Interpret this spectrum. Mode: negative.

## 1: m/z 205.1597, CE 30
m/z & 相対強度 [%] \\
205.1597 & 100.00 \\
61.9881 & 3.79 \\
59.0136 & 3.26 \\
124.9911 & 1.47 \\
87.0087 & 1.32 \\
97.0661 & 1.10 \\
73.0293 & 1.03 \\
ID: Best ion formula, uncertain: C14H21O-. A better scan would help confirm this. It comes off at 2.7 min.

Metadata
Source: Homo sapiens
Acquired on: Thermo Q Exactive Orbitrap
Sample metadata: material: blood serum; treatment: ayahuasca; clinical group: treatment-resistant depression; sample source: Blood serum; chromatography: Reversed phase; ACQUITY UPLC BEH C18 (50 x 2.1 mm, 1.7 µm)
Dataset: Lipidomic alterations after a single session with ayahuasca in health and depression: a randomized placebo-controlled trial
